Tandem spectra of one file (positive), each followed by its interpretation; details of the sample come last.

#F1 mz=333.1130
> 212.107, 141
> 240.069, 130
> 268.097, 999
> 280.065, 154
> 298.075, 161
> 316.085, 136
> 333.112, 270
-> Formula candidates: C15H23Cl2N2O2+ (100% of fragment height); C12H22N4O3PS+ (100% of fragment height). Neutral losses: NH3 to 316.085, H2O + NH3 to 298.075. Observed at 9.6 min.

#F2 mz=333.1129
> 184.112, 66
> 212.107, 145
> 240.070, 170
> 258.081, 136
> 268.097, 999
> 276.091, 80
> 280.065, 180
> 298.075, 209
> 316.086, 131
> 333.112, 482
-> Likely metal adduct ion. Observed at 9.6 min.

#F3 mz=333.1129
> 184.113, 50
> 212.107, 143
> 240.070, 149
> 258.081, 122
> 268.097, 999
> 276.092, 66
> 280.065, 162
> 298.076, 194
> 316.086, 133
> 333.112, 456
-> Likely metal adduct ion. Observed at 9.6 min.

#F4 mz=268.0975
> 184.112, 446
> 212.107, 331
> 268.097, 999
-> Ion formula C16H14NO3+; adduct and structure open. Class: Coumarins and derivatives. A better scan would help confirm this. Observed at 9.6 min.
Possible structures for C16H15NO4 [M+H-H2O]+ (probability): 30% Coumarin 343, O=C(O)c1cc2cc3c4c(c2oc1=O)CCCN4CCC3; 70% not listed
Peak formulas, by exact mass: 184.112: C13H14N+ (loss of C3O3); 212.107: C14H14NO+ (loss of C2O2); 268.097: precursor

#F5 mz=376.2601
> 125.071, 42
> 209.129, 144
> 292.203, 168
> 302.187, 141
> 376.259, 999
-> Likely CC(C)(C)C(=O)Nc1cc(NC(=O)C(C)(C)C)cc(NC(=O)C(C)(C)C)c1 (C21H33N3O3, [M+H]+). Observed at 9.6 min.
Possible structures for C21H33N3O3 [M+H]+ (probability): 72% CC(C)(C)C(=O)Nc1cc(NC(=O)C(C)(C)C)cc(NC(=O)C(C)(C)C)c1; 28% not listed
Peak formulas, by exact mass: 125.071: C6H9N2O+; 209.129: C11H17N2O2+; 302.187: C17H24N3O2+ (loss of C4H10O); 376.259: precursor

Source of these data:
Acquired on: impact II
Study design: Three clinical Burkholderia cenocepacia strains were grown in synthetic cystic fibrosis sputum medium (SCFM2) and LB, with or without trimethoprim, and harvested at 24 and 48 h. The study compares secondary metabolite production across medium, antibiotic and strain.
Run type: standard
Material: test mix of amitriptyline, sulfamethazine, sulfamethizole, sulfachloropyridazine, sulfadimethoxine, coumarin-314
Project: Burkholderia trimethoprim SCFM2vsLB
